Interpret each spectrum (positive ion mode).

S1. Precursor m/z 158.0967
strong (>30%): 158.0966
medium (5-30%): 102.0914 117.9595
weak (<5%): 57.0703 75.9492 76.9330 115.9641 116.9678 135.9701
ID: Likely inorganic or metal-containing ion. A better scan would help confirm this. Estimated probability 0.76. It comes off at 608 s.

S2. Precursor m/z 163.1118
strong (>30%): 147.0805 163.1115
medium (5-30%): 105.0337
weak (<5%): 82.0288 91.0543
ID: Likely formula C11H14O ([M+H]+, ion C11H15O+). Estimated probability 0.81. It comes off at 607 s.
Fragment ions: 91.0543 C7H7+ loss of C4H8O | 105.0337 C7H5O+ loss of C4H10 | 147.0805 C10H11O+ loss of CH4 | 163.1115 precursor

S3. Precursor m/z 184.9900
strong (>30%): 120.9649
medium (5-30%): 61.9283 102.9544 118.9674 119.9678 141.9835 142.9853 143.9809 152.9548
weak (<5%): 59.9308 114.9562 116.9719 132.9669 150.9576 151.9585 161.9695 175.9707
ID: Likely inorganic or metal-containing ion. Estimated probability 0.80. It comes off at 609 s.

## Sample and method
Source given for the study: C57BL/6N
Mass spectrometer: Q Exactive
Sample: latitude and longitude as deposited: 42.06 N, 87.67 W; extract: methanol-water (1:1); method: C18 reverse phase, positive mode, Q Exactive; time: necropsy
Project: ONR Primary - Stool
Accession: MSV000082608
